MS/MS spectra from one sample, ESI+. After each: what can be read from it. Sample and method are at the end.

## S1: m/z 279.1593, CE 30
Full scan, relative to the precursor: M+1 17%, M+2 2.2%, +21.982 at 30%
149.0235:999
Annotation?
[M+H]+ of C16H22O4; a weak lead is Dibutyl phthalate, CCCCOC(=O)c1ccccc1C(=O)OCCCC or something close to it. Likely class: Benzene and substituted derivatives. Estimated probability 0.52. Retention 1.5 min.
Ranked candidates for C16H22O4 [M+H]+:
  Dibutyl phthalate, CCCCOC(=O)c1ccccc1C(=O)OCCCC 0.41
  none of these 0.59

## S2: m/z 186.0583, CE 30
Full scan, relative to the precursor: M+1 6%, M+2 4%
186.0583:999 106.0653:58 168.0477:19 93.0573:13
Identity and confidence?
Losses from the precursor: H2O to 168.0477. Ion formula probably C8H12NO2S+. The call may need more than this one scan. Estimated probability 0.56. Retention 1.5 min.

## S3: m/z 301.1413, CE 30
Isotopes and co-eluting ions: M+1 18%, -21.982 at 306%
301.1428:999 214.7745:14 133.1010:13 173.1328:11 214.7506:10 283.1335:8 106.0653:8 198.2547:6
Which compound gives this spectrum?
The ion is C16H22NaO4+. This ion alone may not settle the call. Retention 1.5 min.

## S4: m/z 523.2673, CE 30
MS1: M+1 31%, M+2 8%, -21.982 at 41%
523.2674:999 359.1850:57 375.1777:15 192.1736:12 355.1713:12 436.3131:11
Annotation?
Peaks explained: 375.1777 C19H28NaO6+, 359.1850 C21H27O5+. Ion formula probably C29H40NaO7+. Estimated probability 0.77. Retention 1.5 min.

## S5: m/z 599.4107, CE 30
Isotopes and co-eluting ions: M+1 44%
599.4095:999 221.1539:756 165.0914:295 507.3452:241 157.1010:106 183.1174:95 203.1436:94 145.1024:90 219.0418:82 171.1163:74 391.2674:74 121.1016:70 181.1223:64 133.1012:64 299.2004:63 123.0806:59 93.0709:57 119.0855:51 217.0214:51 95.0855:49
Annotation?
Fragment formulas: 221.1539 C14H21O2+, 203.1436 C14H19O+, 183.1174 C14H15+, 171.1163 C13H15+, 165.0914 C10H13O2+, 157.1010 C12H13+. Ion formula probably C40H55O4+. Estimated probability 0.81. Retention 1.5 min.

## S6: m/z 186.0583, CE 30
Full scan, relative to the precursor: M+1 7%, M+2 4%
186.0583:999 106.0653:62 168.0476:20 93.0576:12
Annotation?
Losses from the precursor: H2O to 168.0476. Ion formula probably C8H12NO2S+. The call may need more than this one scan. Estimated probability 0.67. Retention 1.5 min.

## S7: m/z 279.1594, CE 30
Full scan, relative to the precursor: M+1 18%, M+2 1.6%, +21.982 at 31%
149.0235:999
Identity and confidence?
[M+H]+ of C16H22O4; a weak lead is Dibutyl phthalate, CCCCOC(=O)c1ccccc1C(=O)OCCCC or something close to it. Estimated probability 0.61. Retention 1.5 min.
Ranked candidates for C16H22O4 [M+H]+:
  Dibutyl phthalate, CCCCOC(=O)c1ccccc1C(=O)OCCCC 0.47
  Octyl hydrogen phthalate, CCCCCCCCOC(=O)c1ccccc1C(=O)O 0.04
  Diisobutyl phthalate, CC(C)COC(=O)c1ccccc1C(=O)OCC(C)C 0.04
  none of these 0.45

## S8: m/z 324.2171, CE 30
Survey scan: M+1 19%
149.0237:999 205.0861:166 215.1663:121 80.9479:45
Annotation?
Ion C18H30NO4+, likely [M+NH4]+ of C18H26O4; structure open. Estimated probability 0.97. Retention 1.5 min.
Ranked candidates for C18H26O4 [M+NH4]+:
  1-O-butyl 2-O-hexyl benzene-1,2-dicarboxylate, CCCCCCOC(=O)c1ccccc1C(=O)OCCCC 0.12
  none of these 0.88

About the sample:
Organism or sample type: Arabidopsis thaliana
Instrument: Thermo Q Exactive HF hybrid Orbitrap
Material: plant tissue
Method: lipidomics, CSH C18, positive mode
Title: Arabidopsis Nit1 knockout metabolomics
